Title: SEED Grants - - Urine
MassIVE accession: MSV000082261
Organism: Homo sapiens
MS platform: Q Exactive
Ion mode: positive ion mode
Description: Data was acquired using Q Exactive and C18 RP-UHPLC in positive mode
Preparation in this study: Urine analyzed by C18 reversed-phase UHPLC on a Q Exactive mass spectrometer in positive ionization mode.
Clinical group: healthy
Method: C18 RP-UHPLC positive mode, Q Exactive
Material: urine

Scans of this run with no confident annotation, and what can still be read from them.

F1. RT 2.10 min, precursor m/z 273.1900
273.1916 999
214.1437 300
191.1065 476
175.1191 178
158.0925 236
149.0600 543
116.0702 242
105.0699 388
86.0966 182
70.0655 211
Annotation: Fragments with one fitting formula: 116.0702 C5H10NO2+, 86.0966 C5H12N+, 70.0655 C4H8N+. Commonly read as 86.0966 (leucine or isoleucine immonium), 70.0655 (proline immonium), though other structures fit.

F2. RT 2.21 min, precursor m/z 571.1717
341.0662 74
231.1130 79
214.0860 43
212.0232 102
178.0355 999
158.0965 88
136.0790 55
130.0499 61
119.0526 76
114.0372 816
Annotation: Formula candidates: C26H32N2NaO9S+ 0.17. Fragments with one fitting formula: 158.0965 C11H12N+, 130.0499 C5H8NO3+.

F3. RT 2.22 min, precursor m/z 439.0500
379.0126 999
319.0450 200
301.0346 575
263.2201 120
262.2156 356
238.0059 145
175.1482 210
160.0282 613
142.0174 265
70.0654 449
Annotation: Fragments with one fitting formula: 70.0654 C4H8N+. Commonly read as 70.0654 (proline immonium), though other structures fit.

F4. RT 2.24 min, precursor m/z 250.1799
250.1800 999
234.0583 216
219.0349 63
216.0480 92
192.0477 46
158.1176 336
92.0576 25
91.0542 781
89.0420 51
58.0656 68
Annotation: Ion C15H24NO2+, likely [M+H]+ of C15H23NO2; structure open. This scan alone may not settle the call.
Assigned peaks: 58.0656: C3H8N+ (C12H16O2 lost); 91.0542: C7H7+ (C8H17NO2 lost); 158.1176: C8H16NO2+ (C7H8 lost); 250.1800: C15H24NO2+ precursor

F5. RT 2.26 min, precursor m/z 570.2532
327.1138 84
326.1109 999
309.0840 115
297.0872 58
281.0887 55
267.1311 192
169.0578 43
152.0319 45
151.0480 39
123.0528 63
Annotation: Unknown.

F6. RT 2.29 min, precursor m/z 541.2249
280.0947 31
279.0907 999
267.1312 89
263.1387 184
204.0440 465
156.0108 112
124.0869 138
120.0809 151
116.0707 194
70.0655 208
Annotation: Fragments with one fitting formula: 124.0869 C6H10N3+, 120.0809 C8H10N+, 116.0707 C5H10NO2+, 70.0655 C4H8N+. Commonly read as 120.0809 (phenylalanine immonium), 70.0655 (proline immonium), though other structures fit.

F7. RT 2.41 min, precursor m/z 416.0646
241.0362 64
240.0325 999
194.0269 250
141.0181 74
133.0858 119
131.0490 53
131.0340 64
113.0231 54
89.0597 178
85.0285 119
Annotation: Ion C16H18NO10S+, likely [M+H]+ of C16H17NO10S; structure open.
Assigned peaks: 85.0285: C4H5O2+; 89.0597: C4H9O2+; 113.0231: C5H5O3+; 131.0340: C5H7O4+; 131.0490: C9H7O+; 133.0858: C6H13O3+; 141.0181: C6H5O4+; 194.0269: C9H8NO2S+; 240.0325: C10H10NO4S+ (C6H8O6 lost)

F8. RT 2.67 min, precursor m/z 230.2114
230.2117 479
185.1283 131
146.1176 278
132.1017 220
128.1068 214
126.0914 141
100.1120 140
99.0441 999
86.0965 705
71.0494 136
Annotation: Ion C13H28NO2+, likely [M+H]+ of C13H27NO2; structure open.
Ranked candidates for C13H27NO2 [M+H]+: 0.08 CCCCCC(C)NC(C(=O)O)C(C)CC; 0.92 other
Assigned peaks: 71.0494: C4H7O+ (C9H21NO lost); 86.0965: C5H12N+ (C8H16O2 lost); 99.0441: C5H7O2+ (C8H21N lost); 100.1120: C6H14N+ (C7H14O2 lost); 126.0914: C7H12NO+ (C6H16O lost); 128.1068: C7H14NO+ (C6H14O lost); 132.1017: C6H14NO2+ (C7H14 lost); 146.1176: C7H16NO2+ (C6H12 lost); 230.2117: C13H28NO2+ precursor

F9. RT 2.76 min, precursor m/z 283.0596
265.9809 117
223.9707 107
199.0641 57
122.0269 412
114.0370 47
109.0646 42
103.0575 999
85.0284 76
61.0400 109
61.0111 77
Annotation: Ion C9H19N2O2S3+, likely [M+H]+ of C9H18N2O2S3; structure open.
Ranked candidates for C9H18N2O2S3 [M+H]+: 0.44 CSCCCCNC(=S)SCC(N)C(=O)O; 0.56 other
Assigned peaks: 61.0111: C2H5S+; 85.0284: C4H5O2+ (C5H14N2S3 lost); 103.0575: C5H11S+ (C4H8N2O2S2 lost); 109.0646: C7H9O+ (C2H10N2OS3 lost); 114.0370: C5H8NS+ (C4H11NO2S2 lost); 122.0269: C3H8NO2S+ (C6H11NS2 lost)

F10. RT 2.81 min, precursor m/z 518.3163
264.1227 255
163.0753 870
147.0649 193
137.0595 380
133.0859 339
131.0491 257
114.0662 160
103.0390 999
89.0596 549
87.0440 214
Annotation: Best ion formula, uncertain: C22H48NO12+.
Assigned peaks: 87.0440: C4H7O2+; 89.0596: C4H9O2+; 103.0390: C4H7O3+; 131.0491: C9H7O+; 133.0859: C6H13O3+; 137.0595: C8H9O2+; 147.0649: C6H11O4+; 163.0753: C10H11O2+; 264.1227: C14H18NO4+

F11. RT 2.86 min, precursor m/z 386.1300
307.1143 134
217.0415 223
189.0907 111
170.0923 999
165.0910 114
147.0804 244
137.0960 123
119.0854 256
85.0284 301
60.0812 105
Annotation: Formula candidates: C14H20N5O8+ 0.64. The first would be C14H19N5O8 as [M+H]+. Under C14H20N5O8+: fragments: 170.0923 C7H12N3O2+, 165.0910 C10H13O2+, 147.0804 C10H11O+, 137.0960 C9H13O+, 119.0854 C9H11+, 85.0284 C4H5O2+, 60.0812 C3H10N+.

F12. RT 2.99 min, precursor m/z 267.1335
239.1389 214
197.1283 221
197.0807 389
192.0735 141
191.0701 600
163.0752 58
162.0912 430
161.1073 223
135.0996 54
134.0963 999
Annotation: Ion C13H19N2O4+, likely [M+H]+ of C13H18N2O4; structure open.
Ranked candidates for C13H18N2O4 [M+H]+: 0.13 CC(=O)NC(CCCCn1cccc1C=O)C(=O)O (in silico); 0.87 other
Assigned peaks: 134.0963: C9H12N+ (C4H7NO4 lost); 161.1073: C10H13N2+ (C3H6O4 lost); 162.0912: C10H12NO+ (C3H7NO3 lost); 163.0752: C10H11O2+ (C3H8N2O2 lost); 191.0701: C11H11O3+ (C2H8N2O lost); 197.0807: C10H13O4+ (C3H6N2 lost); 197.1283: C10H17N2O2+ (C3H2O2 lost); 239.1389: C12H19N2O3+ (CO lost)

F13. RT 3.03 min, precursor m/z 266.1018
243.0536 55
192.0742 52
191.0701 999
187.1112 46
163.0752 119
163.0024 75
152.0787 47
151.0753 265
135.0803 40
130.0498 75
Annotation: Best ion formula, uncertain: C13H16NO5+.
Assigned peaks: 130.0498: C5H8NO3+ (C8H8O2 lost); 135.0803: C9H11O+ (C4H5NO4 lost); 151.0753: C9H11O2+ (C4H5NO3 lost); 163.0752: C10H11O2+ (C3H5NO3 lost); 191.0701: C11H11O3+ (C2H5NO2 lost)

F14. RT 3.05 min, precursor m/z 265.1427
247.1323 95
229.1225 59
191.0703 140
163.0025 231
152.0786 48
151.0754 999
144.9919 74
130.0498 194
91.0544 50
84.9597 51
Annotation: [M+H]+ of C15H20O4; a weak lead is Gamma-CEHC, Cc1c(O)cc2c(c1C)OC(C)(CCC(=O)O)CC2 or something close to it.
Ranked candidates for C15H20O4 [M+H]+: 0.18 Gamma-CEHC, Cc1c(O)cc2c(c1C)OC(C)(CCC(=O)O)CC2; 0.12 Cc1cc(O)c(C)c2c1OC(C)(CCC(=O)O)CC2; 0.70 other
Assigned peaks: 91.0544: C7H7+ (C8H14O4 lost); 151.0754: C9H11O2+ (C6H10O2 lost); 191.0703: C11H11O3+ (C4H10O lost); 229.1225: C15H17O2+ (2 H2O lost); 247.1323: C15H19O3+ (H2O lost)

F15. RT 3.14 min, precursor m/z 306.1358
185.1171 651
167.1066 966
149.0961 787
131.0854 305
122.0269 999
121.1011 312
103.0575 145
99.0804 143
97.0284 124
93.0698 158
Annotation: Ion C13H24NO5S+, likely [M+H]+ of C13H23NO5S; structure open.
Assigned peaks: 93.0698: C7H9+; 97.0284: C5H5O2+; 99.0804: C6H11O+; 103.0575: C5H11S+; 121.1011: C9H13+ (C4H11NO5S lost); 122.0269: C3H8NO2S+ (C10H16O3 lost); 131.0854: C10H11+ (C3H13NO5S lost); 149.0961: C10H13O+ (C3H11NO4S lost); 167.1066: C10H15O2+ (C3H9NO3S lost); 185.1171: C10H17O3+ (C3H7NO2S lost)

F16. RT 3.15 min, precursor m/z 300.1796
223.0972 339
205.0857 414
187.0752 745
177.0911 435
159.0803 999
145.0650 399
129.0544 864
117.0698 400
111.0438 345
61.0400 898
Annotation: Best ion formula, uncertain: C15H26NO5+.
Assigned peaks: 111.0438: C6H7O2+ (C9H19NO3 lost); 117.0698: C9H9+ (C6H17NO5 lost); 129.0544: C6H9O3+ (C9H17NO2 lost); 145.0650: C10H9O+ (C5H17NO4 lost); 159.0803: C11H11O+ (C4H15NO4 lost); 187.0752: C12H11O2+ (C3H15NO3 lost); 205.0857: C12H13O3+ (C3H13NO2 lost); 223.0972: C12H15O4+ (C3H11NO lost)

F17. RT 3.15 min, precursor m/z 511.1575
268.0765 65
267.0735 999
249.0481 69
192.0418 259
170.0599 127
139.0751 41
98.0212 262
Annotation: Best ion formula, uncertain: C26H24N4NaO6+.
Assigned peaks: 98.0212: C2H5NNaO2+; 139.0751: C8H11O2+; 170.0599: C11H8NO+; 192.0418: C11H7NNaO+; 249.0481: C9H10N2NaO5+; 267.0735: C13H12N2NaO3+

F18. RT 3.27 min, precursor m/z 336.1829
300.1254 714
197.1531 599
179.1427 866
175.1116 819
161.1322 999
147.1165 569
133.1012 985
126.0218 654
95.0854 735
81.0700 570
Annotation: Formula candidates: C15H30NO5S+ 0.80; C18H27ClN3O+ 0.16. The first would be C15H29NO5S as [M+H]+. Under C15H30NO5S+: main product ions: 197.1531 C12H21O2+, 179.1427 C12H19O+, 175.1116 C12H15O+, 161.1322 C12H17+, 147.1165 C11H15+, 133.1012 C10H13+, 126.0218 C2H8NO3S+, 95.0854 C7H11+, 81.0700 C6H9+.

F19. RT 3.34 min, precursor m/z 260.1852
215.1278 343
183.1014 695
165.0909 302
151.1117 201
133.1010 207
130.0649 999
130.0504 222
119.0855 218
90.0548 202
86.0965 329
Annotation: Best ion formula, uncertain: C13H26NO4+.
Assigned peaks: 86.0965: C5H12N+ (C8H14O4 lost); 90.0548: C3H8NO2+ (C10H18O2 lost); 119.0855: C9H11+ (C4H15NO4 lost); 130.0504: C5H8NO3+ (C8H18O lost); 130.0649: C9H8N+ (C4H18O4 lost); 133.1010: C10H13+ (C3H13NO4 lost); 151.1117: C10H15O+ (C3H11NO3 lost); 165.0909: C10H13O2+ (C3H13NO2 lost); 183.1014: C10H15O3+ (C3H11NO lost); 215.1278: C11H19O4+ (C2H7N lost)

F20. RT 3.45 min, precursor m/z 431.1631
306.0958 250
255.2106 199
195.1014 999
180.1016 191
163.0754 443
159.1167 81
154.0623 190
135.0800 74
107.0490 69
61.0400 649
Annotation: Formula candidates: C22H27N2O5S+ 0.78; C16H28N2NaO10+ 0.09. The first would be C22H26N2O5S as [M+H]+. Under C22H27N2O5S+: fragment formulas: 306.0958 C19H16NOS+, 255.2106 C19H27+, 195.1014 C11H15O3+, 180.1016 C10H14NO2+, 163.0754 C10H11O2+, 159.1167 C12H15+, 135.0800 C9H11O+, 107.0490 C7H7O+.

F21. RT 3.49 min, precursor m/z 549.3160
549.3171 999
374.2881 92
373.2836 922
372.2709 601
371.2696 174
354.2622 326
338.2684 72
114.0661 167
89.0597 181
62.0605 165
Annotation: Ion C29H45N2O8+, likely [M+H]+ of C29H44N2O8; structure open.
Assigned peaks: 62.0605: C2H8NO+; 338.2684: C20H36NO3+; 354.2622: C20H36NO4+ (C9H9NO4 lost); 371.2696: C23H35N2O2+ (C6H10O6 lost); 373.2836: C23H37N2O2+ (C6H8O6 lost); 549.3171: C29H45N2O8+ precursor

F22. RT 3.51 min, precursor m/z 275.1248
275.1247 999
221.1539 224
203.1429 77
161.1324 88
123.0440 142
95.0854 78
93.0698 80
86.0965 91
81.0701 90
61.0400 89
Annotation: Fragments with one fitting formula: 161.1324 C12H17+, 123.0440 C7H7O2+, 95.0854 C7H11+, 93.0698 C7H9+, 86.0965 C5H12N+, 81.0701 C6H9+. Commonly read as 86.0965 (leucine or isoleucine immonium), though other structures fit.

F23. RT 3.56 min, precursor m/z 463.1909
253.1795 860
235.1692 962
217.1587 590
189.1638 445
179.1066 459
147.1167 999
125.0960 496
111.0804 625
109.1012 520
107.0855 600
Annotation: Formula candidates: C19H31N2O11+ 0.67; C31H27O4+ 0.18. The first would be C19H30N2O11 as [M+H]+. Under C19H31N2O11+: fragments: 253.1795 C15H25O3+, 235.1692 C15H23O2+, 217.1587 C15H21O+, 189.1638 C14H21+, 179.1066 C11H15O2+, 147.1167 C11H15+, 125.0960 C8H13O+, 111.0804 C7H11O+, 109.1012 C8H13+, 107.0855 C8H11+.

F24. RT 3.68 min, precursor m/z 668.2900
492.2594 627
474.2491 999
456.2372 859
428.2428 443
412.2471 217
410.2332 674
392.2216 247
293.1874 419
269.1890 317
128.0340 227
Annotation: Ion C32H46NO14+, likely [M+H]+ of C32H45NO14; structure open.
Assigned peaks: 128.0340: C5H6NO3+; 269.1890: C19H25O+; 392.2216: C25H30NO3+; 410.2332: C25H32NO4+; 412.2471: C25H34NO4+; 428.2428: C25H34NO5+; 456.2372: C26H34NO6+; 474.2491: C26H36NO7+ (C6H10O7 lost); 492.2594: C26H38NO8+ (C6H8O6 lost)

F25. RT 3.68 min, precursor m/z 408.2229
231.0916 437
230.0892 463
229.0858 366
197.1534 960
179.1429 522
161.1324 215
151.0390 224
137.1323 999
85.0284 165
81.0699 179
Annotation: Ion C18H34NO9+, likely [M+NH4]+ of C18H30O9; structure open.
Assigned peaks: 81.0699: C6H9+; 85.0284: C4H5O2+; 137.1323: C10H17+; 151.0390: C8H7O3+; 161.1324: C12H17+; 179.1429: C12H19O+; 197.1534: C12H21O2+

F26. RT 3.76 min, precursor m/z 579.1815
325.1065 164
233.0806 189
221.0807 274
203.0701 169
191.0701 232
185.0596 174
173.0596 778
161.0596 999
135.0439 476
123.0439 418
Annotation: Formula candidates: C26H31N2O13+ 0.57. Under C26H31N2O13+: assigned ions: 325.1065 C19H17O5+, 233.0806 C13H13O4+, 221.0807 C12H13O4+, 203.0701 C12H11O3+, 191.0701 C11H11O3+, 185.0596 C12H9O2+, 173.0596 C11H9O2+, 161.0596 C10H9O2+, 135.0439 C8H7O2+, 123.0439 C7H7O2+.

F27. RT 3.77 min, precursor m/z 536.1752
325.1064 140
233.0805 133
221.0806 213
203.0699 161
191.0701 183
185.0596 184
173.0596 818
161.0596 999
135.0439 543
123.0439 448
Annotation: [M+NH4]+ of C25H26O12; a weak lead is O=C(O)C1OC(Oc2ccc(C3OCC4C(c5ccc6c(c5)OCO6)OCC34)cc2O)C(O)C(O)C1O or something close to it. Likely class: Lignan glycosides.
Ranked candidates for C25H26O12 [M+NH4]+: 0.39 O=C(O)C1OC(Oc2ccc(C3OCC4C(c5ccc6c(c5)OCO6)OCC34)cc2O)C(O)C(O)C1O; 0.24 O=C(O)C1OC(Oc2cc(C3OCC4C(c5ccc6c(c5)OCO6)OCC34)ccc2O)C(O)C(O)C1O; 0.37 other
Assigned peaks: 123.0439: C7H7O2+; 135.0439: C8H7O2+; 161.0596: C10H9O2+; 173.0596: C11H9O2+; 185.0596: C12H9O2+; 191.0701: C11H11O3+; 203.0699: C12H11O3+; 221.0806: C12H13O4+; 233.0805: C13H13O4+; 325.1064: C19H17O5+

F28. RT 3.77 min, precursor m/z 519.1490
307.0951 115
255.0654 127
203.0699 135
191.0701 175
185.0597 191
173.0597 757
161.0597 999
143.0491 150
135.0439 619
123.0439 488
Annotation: [M+H]+ of C25H26O12; a weak lead is O=C(O)C1OC(Oc2ccc(C3OCC4C(c5ccc6c(c5)OCO6)OCC34)cc2O)C(O)C(O)C1O or something close to it. Likely class: Lignan glycosides.
Ranked candidates for C25H26O12 [M+H]+: 0.36 O=C(O)C1OC(Oc2ccc(C3OCC4C(c5ccc6c(c5)OCO6)OCC34)cc2O)C(O)C(O)C1O; 0.08 O=C(O)C1OC(Oc2cc(C3OCC4C(c5ccc6c(c5)OCO6)OCC34)ccc2O)C(O)C(O)C1O; 0.56 other
Assigned peaks: 123.0439: C7H7O2+; 135.0439: C8H7O2+; 143.0491: C10H7O+; 161.0597: C10H9O2+; 173.0597: C11H9O2+; 185.0597: C12H9O2+; 191.0701: C11H11O3+; 203.0699: C12H11O3+; 255.0654: C15H11O4+; 307.0951: C19H15O4+

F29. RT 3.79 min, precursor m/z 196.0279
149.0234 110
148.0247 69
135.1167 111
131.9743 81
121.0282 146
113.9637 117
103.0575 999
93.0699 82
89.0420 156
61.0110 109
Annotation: No confident match or formula.

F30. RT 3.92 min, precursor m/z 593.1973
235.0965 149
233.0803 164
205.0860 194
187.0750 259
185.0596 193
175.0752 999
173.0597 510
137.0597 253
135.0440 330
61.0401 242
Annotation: Formula candidates: C27H33N2O13+ 0.55. Under C27H33N2O13+: fragments: 235.0965 C13H15O4+, 233.0803 C13H13O4+, 205.0860 C12H13O3+, 187.0750 C12H11O2+, 185.0596 C12H9O2+, 175.0752 C11H11O2+, 173.0597 C11H9O2+, 137.0597 C8H9O2+, 135.0440 C8H7O2+.

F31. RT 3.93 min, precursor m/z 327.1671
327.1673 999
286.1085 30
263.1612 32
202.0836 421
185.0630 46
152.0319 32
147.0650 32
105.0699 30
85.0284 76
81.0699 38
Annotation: Fragments with one fitting formula: 105.0699 C8H9+, 85.0284 C4H5O2+, 81.0699 C6H9+.

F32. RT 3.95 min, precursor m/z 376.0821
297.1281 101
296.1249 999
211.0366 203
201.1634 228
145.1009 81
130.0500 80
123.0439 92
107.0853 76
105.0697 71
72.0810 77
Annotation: Best ion formula, uncertain: C16H19NNaO6S+. Another ion of the same compound would help confirm this.
Assigned peaks: 72.0810: C4H10N+; 105.0697: C8H9+; 107.0853: C8H11+; 123.0439: C7H7O2+; 130.0500: C5H8NO3+; 145.1009: C11H13+; 211.0366: C11H8NaO3+ (C5H11NO3S lost); 296.1249: C16H19NNaO3+ (SO3 lost)

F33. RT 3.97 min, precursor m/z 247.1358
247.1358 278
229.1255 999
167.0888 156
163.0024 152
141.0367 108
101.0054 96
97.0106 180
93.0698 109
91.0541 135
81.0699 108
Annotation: Best ion formula, uncertain: C12H23O3S+.
Assigned peaks: 81.0699: C6H9+ (C6H14O3S lost); 91.0541: C7H7+ (C5H16O3S lost); 93.0698: C7H9+ (C5H14O3S lost); 97.0106: C5H5S+ (C7H18O3 lost); 101.0054: C4H5OS+ (C8H18O2 lost); 167.0888: C10H15S+ (C2H8O3 lost); 229.1255: C12H21O2S+ (H2O lost); 247.1358: C12H23O3S+ precursor

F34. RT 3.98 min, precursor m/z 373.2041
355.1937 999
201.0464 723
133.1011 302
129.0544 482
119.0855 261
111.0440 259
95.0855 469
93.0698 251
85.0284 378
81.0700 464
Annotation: Losses from the precursor: H2O to 355.1937. Fragments with one fitting formula: 133.1011 C10H13+, 129.0544 C6H9O3+, 119.0855 C9H11+, 111.0440 C6H7O2+, 95.0855 C7H11+, 93.0698 C7H9+, 85.0284 C4H5O2+, 81.0700 C6H9+.
